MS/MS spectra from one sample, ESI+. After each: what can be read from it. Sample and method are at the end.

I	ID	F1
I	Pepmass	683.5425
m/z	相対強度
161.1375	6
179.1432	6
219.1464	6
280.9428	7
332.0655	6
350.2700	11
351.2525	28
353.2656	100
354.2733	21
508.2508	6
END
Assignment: Tentative composition C38H76NaO8+. This scan alone may not settle the call. RT = 511 s.
Assigned peaks: 353.2656 C19H38NaO4+; 179.1432 C12H19O+

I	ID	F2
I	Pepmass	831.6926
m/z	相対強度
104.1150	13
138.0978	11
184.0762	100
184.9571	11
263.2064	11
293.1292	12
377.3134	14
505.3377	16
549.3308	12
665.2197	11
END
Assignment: A weak lead: SM 42:0;O4, C47H97N2O8P, [M+H-H2O]+. RT = 578 s

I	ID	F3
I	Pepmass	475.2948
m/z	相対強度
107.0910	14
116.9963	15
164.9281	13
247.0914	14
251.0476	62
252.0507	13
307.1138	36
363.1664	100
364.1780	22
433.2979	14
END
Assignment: Tentative composition C28H44O4P+. This scan alone may not settle the call. Some main peaks are unassigned, so the spectrum may be mixed. RT = 520 s

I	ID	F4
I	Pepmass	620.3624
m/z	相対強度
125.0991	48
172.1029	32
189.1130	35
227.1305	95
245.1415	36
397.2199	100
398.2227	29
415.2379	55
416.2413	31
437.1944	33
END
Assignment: Tentative composition C30H54NO12+. RT = 374 s

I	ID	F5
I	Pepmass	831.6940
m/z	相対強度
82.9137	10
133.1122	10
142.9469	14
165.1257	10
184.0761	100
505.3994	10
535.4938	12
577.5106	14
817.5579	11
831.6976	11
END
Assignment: A weak lead: SM 42:0;O4, C47H97N2O8P, [M+H-H2O]+. RT = 492 s.
Assigned peaks: 831.6976 C47H96N2O7P+ (precursor); 535.4938 C30H68N2O3P+; 505.3994 C28H58O5P+; 184.0761 C12H10NO+

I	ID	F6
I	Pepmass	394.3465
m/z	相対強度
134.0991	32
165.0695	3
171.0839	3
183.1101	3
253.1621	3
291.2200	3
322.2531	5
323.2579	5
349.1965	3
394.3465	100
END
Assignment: C28H44N+; most likely C28H43N as [M+H]+. No structure assigned. RT = 645 s

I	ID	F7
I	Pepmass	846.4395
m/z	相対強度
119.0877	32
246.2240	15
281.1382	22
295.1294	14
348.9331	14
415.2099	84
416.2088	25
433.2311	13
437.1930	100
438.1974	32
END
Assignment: Tentative composition C48H64NO12+. This ion alone may not settle the call. RT = 373 s

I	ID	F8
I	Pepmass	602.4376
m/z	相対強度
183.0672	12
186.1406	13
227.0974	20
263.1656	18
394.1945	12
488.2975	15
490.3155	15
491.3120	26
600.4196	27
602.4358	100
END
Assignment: Tentative composition C34H61NNaO6+. This scan alone may not settle the call. RT = 631 s

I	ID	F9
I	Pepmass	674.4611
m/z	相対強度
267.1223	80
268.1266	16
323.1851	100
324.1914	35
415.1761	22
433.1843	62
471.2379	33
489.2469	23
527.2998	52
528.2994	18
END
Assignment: Likely CC(C)(C)c1cc(CCC(=O)OCC(CO)(CO)COC(=O)CCc2cc(C(C)(C)C)c(O)c(C(C)(C)C)c2)cc(C(C)(C)C)c1O (C39H60O8, [M+NH4]+). This scan alone may not settle the call. RT = 517 s.
Ranked candidates for C39H60O8 [M+NH4]+: CC(C)(C)c1cc(CCC(=O)OCC(CO)(CO)COC(=O)CCc2cc(C(C)(C)C)c(O)c(C(C)(C)C)c2)cc(C(C)(C)C)c1O: 0.72; something else: 0.28
Assigned peaks: 489.2469 C27H37O8+; 433.1843 C23H29O8+; 323.1851 C18H27O5+; 267.1223 C14H19O5+

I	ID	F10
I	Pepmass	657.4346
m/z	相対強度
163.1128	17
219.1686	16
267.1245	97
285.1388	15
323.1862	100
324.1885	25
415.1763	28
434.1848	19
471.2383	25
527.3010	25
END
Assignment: Tentative composition C39H61O8+. This scan alone may not settle the call. RT = 519 s

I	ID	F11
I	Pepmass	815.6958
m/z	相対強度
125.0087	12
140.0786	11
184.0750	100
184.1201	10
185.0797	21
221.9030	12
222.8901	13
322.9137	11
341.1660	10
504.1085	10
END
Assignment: A weak lead: SM 42:1;O2, C47H95N2O6P, [M+H]+. This scan alone may not settle the call. RT = 465 s.
Assigned peaks: 184.0750 C12H10NO+

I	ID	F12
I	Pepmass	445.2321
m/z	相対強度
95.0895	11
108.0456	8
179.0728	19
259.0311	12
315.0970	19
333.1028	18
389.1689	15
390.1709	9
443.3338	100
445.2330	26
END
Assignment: Tentative composition C20H39NaO7P+. This scan alone may not settle the call. Some main peaks are unassigned, so the spectrum may be mixed. RT = 478 s

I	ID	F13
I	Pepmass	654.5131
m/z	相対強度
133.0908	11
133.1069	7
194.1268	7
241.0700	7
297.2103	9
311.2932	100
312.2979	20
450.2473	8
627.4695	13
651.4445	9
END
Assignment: C34H72NO10+; most likely C34H68O10 as [M+NH4]+. No structure assigned. RT = 579 s.
Ranked candidates for C34H68O10 [M+NH4]+: CCCCCCCCCCCCCCCCCC(=O)OCCOCCOCCOCCOCCOCCOCCOCCO: 0.38; CC(C)CCCCCCCCCCCCCCC(=O)OCCOCCOCCOCCOCCOCCOCCOCCO: 0.04; something else: 0.58
Assigned peaks: 311.2932 C20H39O2+; 241.0700 C11H13O6+

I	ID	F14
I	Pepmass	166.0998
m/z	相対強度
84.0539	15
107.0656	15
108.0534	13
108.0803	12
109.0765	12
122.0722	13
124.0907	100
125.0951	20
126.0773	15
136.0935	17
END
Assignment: Low-mass fragments fit 109.0765 C6H9N2+. RT = 728 s

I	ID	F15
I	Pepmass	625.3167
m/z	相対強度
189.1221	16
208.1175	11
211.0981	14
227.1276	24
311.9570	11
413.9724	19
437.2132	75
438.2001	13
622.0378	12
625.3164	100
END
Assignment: Tentative composition C30H50NaO12+. This ion alone may not settle the call. RT = 373 s

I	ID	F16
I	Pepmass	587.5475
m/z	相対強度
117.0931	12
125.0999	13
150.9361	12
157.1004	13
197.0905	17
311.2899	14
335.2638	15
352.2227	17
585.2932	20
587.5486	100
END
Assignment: Tentative composition C36H72N2NaO2+. This ion alone may not settle the call. RT = 674 s

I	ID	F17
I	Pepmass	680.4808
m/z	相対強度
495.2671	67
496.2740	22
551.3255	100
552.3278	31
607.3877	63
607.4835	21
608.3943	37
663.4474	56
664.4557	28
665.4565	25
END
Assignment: Tentative composition C42H67NO4P+. RT = 627 s

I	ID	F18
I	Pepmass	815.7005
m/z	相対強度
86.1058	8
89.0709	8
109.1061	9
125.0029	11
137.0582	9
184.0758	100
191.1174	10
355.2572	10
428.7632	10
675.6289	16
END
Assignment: C47H96N2O6P+; most likely C47H95N2O6P as [M+H]+. No structure assigned. RT = 487 s.
Assigned peaks: 191.1174 C11H15N2O+; 184.0758 C12H10NO+; 89.0709 C3H9N2O+

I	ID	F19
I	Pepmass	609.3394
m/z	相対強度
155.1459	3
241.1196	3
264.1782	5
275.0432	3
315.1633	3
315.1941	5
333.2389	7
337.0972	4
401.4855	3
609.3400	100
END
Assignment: Tentative composition C34H50NaO8+. This ion alone may not settle the call. RT = 473 s

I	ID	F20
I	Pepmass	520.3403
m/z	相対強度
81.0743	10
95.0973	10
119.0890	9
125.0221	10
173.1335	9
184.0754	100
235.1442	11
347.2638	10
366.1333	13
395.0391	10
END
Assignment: A weak lead: LPC 18:2, C26H50NO7P, [M+H]+. RT = 391 s.
Assigned peaks: 184.0754 C12H10NO+; 173.1335 C13H17+

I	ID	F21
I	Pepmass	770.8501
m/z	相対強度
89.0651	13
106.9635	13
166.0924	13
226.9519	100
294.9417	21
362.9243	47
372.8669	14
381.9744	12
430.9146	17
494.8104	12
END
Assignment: Reads as salt cluster ion (C11H7O18F6Na10+). This scan alone may not settle the call. RT = 793 s

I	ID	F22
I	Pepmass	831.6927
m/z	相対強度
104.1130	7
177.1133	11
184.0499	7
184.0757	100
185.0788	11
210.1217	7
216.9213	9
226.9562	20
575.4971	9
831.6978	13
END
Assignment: A weak lead: SM 42:0;O4, C47H97N2O8P, [M+H-H2O]+. RT = 795 s.
Assigned peaks: 831.6978 C47H96N2O7P+ (precursor); 184.0757 C12H10NO+

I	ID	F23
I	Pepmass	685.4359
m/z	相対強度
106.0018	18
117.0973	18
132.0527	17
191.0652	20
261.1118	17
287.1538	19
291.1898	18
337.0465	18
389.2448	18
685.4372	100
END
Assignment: Ion formula C42H63NaO4P+; adduct and structure open. This ion alone may not settle the call. RT = 620 s

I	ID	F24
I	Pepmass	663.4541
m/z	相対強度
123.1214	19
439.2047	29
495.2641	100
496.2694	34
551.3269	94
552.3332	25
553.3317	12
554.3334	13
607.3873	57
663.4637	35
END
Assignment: Tentatively Tris(2,4-di-tert-butylphenyl)phosphate, CC(C)(C)c1ccc(OP(=O)(Oc2ccc(C(C)(C)C)cc2C(C)(C)C)Oc2ccc(C(C)(C)C)cc2C(C)(C)C)c(C(C)(C)C)c1 or a related isomer (C42H63O4P, [M+H]+). RT = 630 s.
Ranked candidates for C42H63O4P [M+H]+: Tris(2,4-di-tert-butylphenyl)phosphate, CC(C)(C)c1ccc(OP(=O)(Oc2ccc(C(C)(C)C)cc2C(C)(C)C)Oc2ccc(C(C)(C)C)cc2C(C)(C)C)c(C(C)(C)C)c1: 0.18; tris(2,5-ditert-butylphenyl) phosphate, CC(C)(C)c1ccc(C(C)(C)C)c(OP(=O)(Oc2cc(C(C)(C)C)ccc2C(C)(C)C)Oc2cc(C(C)(C)C)ccc2C(C)(C)C)c1: 0.04; something else: 0.78
Assigned peaks: 607.3873 C38H56O4P+; 551.3269 C34H48O4P+; 495.2641 C30H40O4P+; 439.2047 C26H32O4P+

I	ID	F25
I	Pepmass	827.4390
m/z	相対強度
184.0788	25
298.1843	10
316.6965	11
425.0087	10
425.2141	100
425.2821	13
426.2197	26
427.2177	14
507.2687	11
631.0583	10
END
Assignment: Tentative composition C40H68NaO16+. This scan alone may not settle the call. RT = 482 s.
Assigned peaks: 425.2141 C20H34NaO8+

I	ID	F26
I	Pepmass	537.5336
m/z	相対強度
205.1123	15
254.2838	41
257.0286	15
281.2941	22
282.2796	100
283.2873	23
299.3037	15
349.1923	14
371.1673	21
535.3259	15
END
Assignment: Tentative composition C34H69N2O2+. Some main peaks are unassigned, so the spectrum may be mixed. RT = 660 s

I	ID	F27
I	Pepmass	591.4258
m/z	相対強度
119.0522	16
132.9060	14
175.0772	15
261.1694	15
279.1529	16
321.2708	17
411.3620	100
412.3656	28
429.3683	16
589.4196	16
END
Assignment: Ion formula C35H59O7+; adduct and structure open. This scan alone may not settle the call. Some main peaks are unassigned, so the spectrum may be mixed. RT = 508 s

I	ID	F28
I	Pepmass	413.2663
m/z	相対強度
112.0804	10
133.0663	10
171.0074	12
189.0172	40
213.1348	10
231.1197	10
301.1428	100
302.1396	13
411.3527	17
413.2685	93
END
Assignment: Tentatively Dioctyl Phthalate, CCCCCCCCOC(=O)c1ccccc1C(=O)OCCCCCCCC or a related isomer (C24H38O4, [M+Na]+). RT = 594 s

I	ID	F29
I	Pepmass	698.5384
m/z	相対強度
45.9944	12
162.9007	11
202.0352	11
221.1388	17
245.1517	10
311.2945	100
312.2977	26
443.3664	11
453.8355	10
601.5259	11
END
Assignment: Tentative composition C36H76NO11+. This scan alone may not settle the call. RT = 578 s.
Ranked candidates for C36H72O11 [M+NH4]+: CCCCCCCCCCCCCCCCCC(=O)OCCOCCOCCOCCOCCOCCOCCOCCOCCO: 0.28; something else: 0.72
Assigned peaks: 311.2945 C20H39O2+; 221.1388 C10H21O5+; 202.0352 C7H8NO6+

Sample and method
Organism: Mus musculus
MS platform: maXis
Method: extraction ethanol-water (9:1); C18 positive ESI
Health: healthy
Extract: ethanol-water (9:1)
Sex: female
Genotype: germ free
Dataset: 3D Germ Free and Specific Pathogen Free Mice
